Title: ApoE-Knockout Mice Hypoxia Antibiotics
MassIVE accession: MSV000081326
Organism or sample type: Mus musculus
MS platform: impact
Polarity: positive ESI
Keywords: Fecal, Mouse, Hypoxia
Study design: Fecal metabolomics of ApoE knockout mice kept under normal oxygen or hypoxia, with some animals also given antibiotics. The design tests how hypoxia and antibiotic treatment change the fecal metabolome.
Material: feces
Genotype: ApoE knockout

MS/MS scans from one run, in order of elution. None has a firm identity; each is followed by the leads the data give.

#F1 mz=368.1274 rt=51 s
83.063; I=12
91.055; I=16 <C7H7+>
105.068; I=16
106.064; I=67 <C7H8N+>
110.070; I=72 <C5H8N3+>
114.038; I=33
118.065; I=20 <C8H8N+>
128.053; I=44 <C6H10NS+>
130.065; I=18 <C9H8N+>
132.079; I=14
134.061; I=25 <C8H8NO+>
136.076; I=18 <C8H10NO+>
146.062; I=15 <C6H12NOS+>
147.091; I=56 <C9H11N2+>
157.075; I=13 <C10H9N2+>
158.059; I=13 <C10H8NO+>
160.043; I=100 <C6H10NO2S+>
162.037; I=13 <C9H8NS+>
164.053; I=18 <C9H10NS+>
164.067; I=21
174.039; I=21 <C6H8NO5+>
174.060; I=39
175.060; I=12
175.090; I=23 <C7H15N2OS+>
189.067; I=34
203.099; I=14
214.078; I=14 <C9H14N2O2S+•>
216.082; I=29
229.153; I=27
235.119; I=21 <C13H17NO3+•>
261.105; I=25 <C14H17N2OS+>
262.092; I=18
279.122; I=16 <C15H19O5+>
307.110; I=17 <C15H19N2O3S+>
324.137; I=15 <C15H22N3O3S+>
330.192; I=12
-> Tentatively CC1(C)SC(C(NC(=O)C(N)c2ccccc2)C(=O)O)NC1C(=O)O or a related isomer (C16H21N3O5S, [M+H]+). Estimated probability 0.52.
Chance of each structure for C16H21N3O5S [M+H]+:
  CC1(C)SC(C(NC(=O)C(N)c2ccccc2)C(=O)O)NC1C(=O)O, p=52%
  other, p=48%

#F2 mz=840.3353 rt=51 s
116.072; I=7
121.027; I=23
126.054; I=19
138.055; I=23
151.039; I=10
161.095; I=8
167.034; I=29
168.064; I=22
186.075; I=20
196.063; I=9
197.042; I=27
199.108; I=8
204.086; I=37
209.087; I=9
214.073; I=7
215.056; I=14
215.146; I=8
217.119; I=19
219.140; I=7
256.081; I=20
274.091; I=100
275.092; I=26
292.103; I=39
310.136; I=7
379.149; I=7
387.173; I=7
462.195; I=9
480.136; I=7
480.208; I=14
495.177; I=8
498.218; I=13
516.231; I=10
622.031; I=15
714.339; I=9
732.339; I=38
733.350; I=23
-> By mass alone: 138.055 C7H8NO2+, 116.072 C5H10NO2+.

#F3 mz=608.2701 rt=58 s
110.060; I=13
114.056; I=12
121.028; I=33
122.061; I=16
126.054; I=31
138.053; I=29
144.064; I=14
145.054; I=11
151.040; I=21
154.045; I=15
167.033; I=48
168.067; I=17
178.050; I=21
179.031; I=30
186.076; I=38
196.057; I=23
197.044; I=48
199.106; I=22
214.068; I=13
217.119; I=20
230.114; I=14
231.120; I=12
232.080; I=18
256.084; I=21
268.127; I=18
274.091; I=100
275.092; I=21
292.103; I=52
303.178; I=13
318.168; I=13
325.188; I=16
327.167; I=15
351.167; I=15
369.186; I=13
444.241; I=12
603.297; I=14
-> By mass alone: 122.061 C7H8NO+.

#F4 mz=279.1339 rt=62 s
58.071; I=7
82.068; I=10
84.046; I=15
91.053; I=26 <C7H7+>
92.061; I=17
105.062; I=9
106.060; I=9
108.084; I=8
114.035; I=8
116.071; I=41 <C5H10NO2+>
117.068; I=7
118.066; I=17 <C8H8N+>
119.023; I=9
119.049; I=36 <C8H7O+>
129.104; I=18
133.032; I=8
136.013; I=10
136.076; I=100 <C8H10NO+>
137.078; I=10
139.091; I=8
141.000; I=9
147.044; I=14 <C9H7O2+>
147.116; I=10 <C11H15+>
155.023; I=8
169.030; I=10
170.080; I=9 <C8H12NO3+>
171.149; I=8
173.128; I=8
178.075; I=8
179.083; I=12
187.107; I=15 <C8H15N2O3+>
189.068; I=9
190.077; I=9
191.077; I=8
192.067; I=8
208.065; I=8
-> Best ion formula, uncertain: C14H19N2O4+. Likely class: Carboxylic acids and derivatives. Estimated probability 0.65.

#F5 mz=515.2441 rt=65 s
87.046; I=6
98.097; I=6 <C6H12N+>
108.044; I=7 <C6H6NO+>
111.069; I=6
123.044; I=8 <C7H7O2+>
124.076; I=9 <C7H10NO+>
126.058; I=6
127.088; I=12 <C6H11N2O+>
138.053; I=10
141.100; I=24
148.059; I=13
150.049; I=7
151.041; I=6
155.080; I=29
156.084; I=11
157.090; I=6
169.096; I=19 <C6H11N5O+•>
170.039; I=8
170.098; I=8
173.091; I=15 <C7H13N2O3+>
179.115; I=9
186.124; I=56 <C8H16N3O2+>
187.118; I=9 <C7H15N4O2+>
190.061; I=7 <C9H8N3O2+>
197.041; I=7
201.127; I=7 <C14H17O+>
205.083; I=20
214.119; I=12 <C9H16N3O3+>
216.050; I=7
230.109; I=9
232.082; I=9
274.093; I=7
284.123; I=20 <C12H18N3O5+>
302.133; I=100 <C12H20N3O6+>
302.953; I=8
303.137; I=18
-> Ion C21H35N6O9+, likely [M+H]+ of C21H34N6O9; structure open. Likely class: Carboxylic acids and derivatives. This scan alone may not settle the call. Estimated probability 0.90.
Chance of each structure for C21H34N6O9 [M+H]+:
  CC(C)C(NC(=O)C(N)CC(N)=O)C(=O)N1CCCC1C(=O)NCC(=O)NC(CCC(=O)O)C(=O)O (in silico), p=17%
  other, p=83%

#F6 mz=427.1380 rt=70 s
92.903; I=8
96.083; I=10
97.028; I=8 <C5H5O2+>
98.059; I=21 <C5H8NO+>
99.059; I=8
101.956; I=9
102.039; I=9
112.024; I=11 <CH6NO5+>
114.035; I=8
115.113; I=9
116.069; I=8
127.963; I=8
136.062; I=100 <C5H6N5+>
137.059; I=9
144.064; I=100
145.067; I=8
148.074; I=8
149.045; I=9
155.080; I=11
163.074; I=9
179.096; I=8 <C5H15N4OS+>
186.059; I=10
190.125; I=14
197.123; I=9
204.137; I=8 <C13H18NO+>
211.148; I=16
217.114; I=17
239.014; I=10
241.112; I=8
243.039; I=9
268.151; I=8
314.172; I=14
315.170; I=9
353.077; I=9
364.053; I=10
382.021; I=11
-> Best ion formula, uncertain: C16H23N6O6S+. This scan alone may not settle the call. Estimated probability 0.72.
Chance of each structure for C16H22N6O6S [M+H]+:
  CC(=O)NC(CCSCC1OC(n2cnc3c(N)ncnc32)C(O)C1O)C(=O)O (in silico), p=8%
  CC(=O)N(CC1OC(n2cnc3c(N)ncnc32)C(O)C1O)C(CCS)C(=O)O, p=3%
  other, p=89%

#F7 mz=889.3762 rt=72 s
97.066; I=5 <C6H9O+>
126.053; I=24 <C4H6N4O+•>
138.054; I=19 <C7H8NO2+>
144.068; I=10 <C9H8N2+•>
146.055; I=4 <C4H8N3O3+>
166.048; I=4
167.032; I=8
168.066; I=12 <C8H10NO3+>
186.076; I=52 <C8H12NO4+>
187.076; I=10 <C12H11O2+>
187.146; I=6
204.009; I=4
204.086; I=100 <C8H14NO5+>
205.091; I=16
215.055; I=5
215.138; I=8 <C10H19N2O3+>
233.149; I=73 <C10H21N2O4+>
234.150; I=13
235.144; I=5 <C13H19N2O2+>
237.082; I=4 <C6H13N4O6+>
256.082; I=7 <C11H14NO6+>
274.092; I=31 <C11H16NO7+>
275.097; I=5
292.102; I=21 <C11H18NO8+>
293.101; I=5
342.162; I=5 <C22H20N3O+>
361.153; I=4
366.141; I=10 <C14H24NO10+>
367.141; I=6
387.208; I=4
418.213; I=4
436.228; I=12
495.187; I=6
537.225; I=4
657.221; I=10
702.741; I=5
-> Best ion formula, uncertain: C35H61N4O22+. Estimated probability 0.71.

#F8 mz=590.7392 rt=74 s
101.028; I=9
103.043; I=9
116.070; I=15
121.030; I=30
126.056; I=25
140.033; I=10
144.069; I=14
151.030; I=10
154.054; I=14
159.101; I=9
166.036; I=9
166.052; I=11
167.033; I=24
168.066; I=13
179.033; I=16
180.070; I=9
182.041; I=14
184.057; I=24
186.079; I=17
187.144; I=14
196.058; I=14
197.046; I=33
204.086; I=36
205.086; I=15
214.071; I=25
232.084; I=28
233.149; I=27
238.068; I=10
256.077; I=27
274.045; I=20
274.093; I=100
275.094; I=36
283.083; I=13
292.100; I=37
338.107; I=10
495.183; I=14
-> By mass alone: 126.056 C6H8NO2+, 116.070 C5H10NO2+.

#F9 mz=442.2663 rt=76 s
84.043; I=11
96.043; I=9
110.063; I=12
116.072; I=19
121.031; I=12
126.055; I=27 <C6H8NO2+>
127.040; I=14 <C9H5N+•>
130.050; I=9 <C5H8NO3+>
132.106; I=12
133.062; I=10 <C4H9N2O3+>
138.054; I=26 <C7H8NO2+>
144.065; I=25 <C6H10NO3+>
150.055; I=10 <C8H8NO2+>
151.038; I=9
167.030; I=11 <C3H7N2O6+>
168.060; I=9 <C3H10N3O5+>
169.135; I=18
172.058; I=9
185.163; I=14
186.077; I=24
197.040; I=11
200.137; I=19
201.144; I=10
204.086; I=17 <C8H14NO5+>
213.085; I=29
213.122; I=31
213.162; I=14 <C16H21+>
214.127; I=13
227.102; I=19 <C10H15N2O4+>
230.113; I=100 <C9H16N3O4+>
231.116; I=25
232.077; I=14 <C16H10NO+>
233.144; I=20
244.127; I=17 <C10H18N3O4+>
274.085; I=11
274.104; I=15 <C10H16N3O6+>
-> Best ion formula, uncertain: C20H36N5O6+. This spectrum alone may not be enough to confirm it. Estimated probability 0.65.

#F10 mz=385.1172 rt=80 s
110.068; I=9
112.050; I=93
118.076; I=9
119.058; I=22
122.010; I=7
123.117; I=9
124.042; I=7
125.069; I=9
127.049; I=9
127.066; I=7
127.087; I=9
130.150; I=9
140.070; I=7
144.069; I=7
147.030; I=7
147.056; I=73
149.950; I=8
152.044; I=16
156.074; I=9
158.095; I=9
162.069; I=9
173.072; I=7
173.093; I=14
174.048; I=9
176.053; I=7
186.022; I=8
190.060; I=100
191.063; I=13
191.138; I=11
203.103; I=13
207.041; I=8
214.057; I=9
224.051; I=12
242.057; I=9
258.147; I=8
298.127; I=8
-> By mass alone: 127.087 C6H11N2O+, 123.117 C9H15+.

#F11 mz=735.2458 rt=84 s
106.065; I=16 <C7H8N+>
128.052; I=5 <C6H10NS+>
132.081; I=3
134.059; I=6
135.062; I=3
147.092; I=7 <C9H11N2+>
151.086; I=10 <C8H11N2O+>
160.043; I=23 <C6H10NO2S+>
161.046; I=3
164.072; I=4
174.058; I=27 <C7H12NO2S+>
175.087; I=22 <C10H11N2O+>
176.089; I=4
189.069; I=11
190.073; I=4
191.085; I=12
192.063; I=5
201.067; I=3
209.090; I=8 <C6H17N4S2+>
216.084; I=5 <C13H14NS+>
261.105; I=10
262.092; I=7
274.088; I=4
278.133; I=4
279.117; I=12
280.120; I=4
290.083; I=4
307.110; I=52
308.113; I=12
309.111; I=4
324.137; I=100
325.139; I=21
326.136; I=4
327.136; I=3
368.125; I=13
369.131; I=4
-> Best ion formula, uncertain: C32H43N6O10S2+. Likely class: Carboxylic acids and derivatives. Estimated probability 0.89.
Chance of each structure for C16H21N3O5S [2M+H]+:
  CC1(C)SC(C(NC(=O)C(N)c2ccccc2)C(=O)O)NC1C(=O)O, p=30%
  other, p=70%

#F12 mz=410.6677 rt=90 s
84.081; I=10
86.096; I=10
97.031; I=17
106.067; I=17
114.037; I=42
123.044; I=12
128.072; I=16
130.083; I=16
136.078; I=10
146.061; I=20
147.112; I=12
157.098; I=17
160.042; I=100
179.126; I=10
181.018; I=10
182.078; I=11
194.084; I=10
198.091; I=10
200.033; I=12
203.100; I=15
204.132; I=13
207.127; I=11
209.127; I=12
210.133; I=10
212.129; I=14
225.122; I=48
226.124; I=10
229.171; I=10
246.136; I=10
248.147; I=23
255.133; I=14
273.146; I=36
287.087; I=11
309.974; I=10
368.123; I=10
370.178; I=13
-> By mass alone: 147.112 C6H15N2O2+, 86.096 C5H12N+, 84.081 C5H10N+.

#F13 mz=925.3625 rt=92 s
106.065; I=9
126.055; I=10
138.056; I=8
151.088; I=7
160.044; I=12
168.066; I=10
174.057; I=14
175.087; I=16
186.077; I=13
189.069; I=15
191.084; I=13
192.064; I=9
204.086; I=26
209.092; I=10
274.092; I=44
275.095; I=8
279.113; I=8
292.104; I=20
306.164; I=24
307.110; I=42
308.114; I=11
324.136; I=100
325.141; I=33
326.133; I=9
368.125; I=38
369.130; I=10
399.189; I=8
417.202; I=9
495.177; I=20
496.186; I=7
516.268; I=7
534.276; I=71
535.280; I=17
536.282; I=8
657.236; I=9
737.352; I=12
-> By mass alone: 138.056 C7H8NO2+, 106.065 C7H8N+.

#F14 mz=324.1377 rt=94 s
91.055; I=22 <C7H7+ benzyl/tropylium>
100.040; I=16 <C4H6NO2+>
105.070; I=10 <C8H9+>
106.065; I=100 <C7H8N+ (piece *C(N)c1ccccc1)>
107.067; I=12
114.037; I=53 <C5H8NS+>
118.066; I=21 <C8H8N+>
119.051; I=12
126.036; I=17 <C6H8NS+>
128.052; I=79 <C6H10NS+>
130.064; I=16 <C9H8N+>
132.081; I=37 <C9H10N+>
134.060; I=34 <C8H8NO+ (piece *C(=O)C(N)c1ccccc1)>
135.064; I=10
142.066; I=12 <C10H8N+>
143.064; I=10 <C6H11N2S+>
146.060; I=13 <C9H8NO+>
147.026; I=12 <C9H7S+>
147.091; I=64 <C9H11N2+>
158.061; I=19 <C10H8NO+>
160.042; I=89 <C6H10NO2S+ (piece *C1NC(C(=O)O)C(C)(C)S1)>
161.045; I=10
162.038; I=17 <C9H8NS+>
173.051; I=10
174.058; I=55 <C7H12NO2S+ (piece *CC1NC(C(=O)O)C(C)(C)S1)>
175.086; I=42 <C10H11N2O+>
189.069; I=84 <C7H13N2O2S+ (piece *NCC1NC(C(=O)O)C(C)(C)S1)>
190.074; I=9
216.084; I=34 <C13H14NS+>
217.083; I=11 <C11H11N3O2+•>
227.117; I=17 <C14H15N2O+>
261.105; I=14 <C14H17N2OS+>
262.088; I=14 <C14H16NO2S+>
289.093; I=10
307.111; I=12 <C15H19N2O3S+>
308.114; I=14
-> [M+H]+ of C15H21N3O3S, probably CC1(C)SC(CNC(=O)C(N)c2ccccc2)NC1C(=O)O. Estimated probability 0.77.
Chance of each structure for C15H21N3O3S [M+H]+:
  CC1(C)SC(CNC(=O)C(N)c2ccccc2)NC1C(=O)O, p=77%
  other, p=23%

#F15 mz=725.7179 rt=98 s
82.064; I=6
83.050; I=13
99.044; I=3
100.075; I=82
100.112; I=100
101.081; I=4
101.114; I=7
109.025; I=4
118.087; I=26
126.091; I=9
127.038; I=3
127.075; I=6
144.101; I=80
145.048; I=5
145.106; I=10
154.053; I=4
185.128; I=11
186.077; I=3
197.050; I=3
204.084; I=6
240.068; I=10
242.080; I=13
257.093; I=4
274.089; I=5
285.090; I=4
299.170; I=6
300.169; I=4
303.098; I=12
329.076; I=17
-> By mass alone: 118.087 C5H12NO2+, 100.112 C6H14N+.

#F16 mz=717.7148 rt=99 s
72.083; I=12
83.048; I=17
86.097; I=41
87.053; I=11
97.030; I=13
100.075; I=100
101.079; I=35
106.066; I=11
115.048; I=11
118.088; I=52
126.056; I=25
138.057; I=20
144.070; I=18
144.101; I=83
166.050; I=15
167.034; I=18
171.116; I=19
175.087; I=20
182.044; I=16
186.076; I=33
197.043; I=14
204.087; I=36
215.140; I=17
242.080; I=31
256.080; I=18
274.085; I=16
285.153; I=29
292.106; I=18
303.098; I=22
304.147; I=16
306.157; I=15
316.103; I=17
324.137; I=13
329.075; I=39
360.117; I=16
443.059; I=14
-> By mass alone: 106.066 C7H8N+, 86.097 C5H12N+.
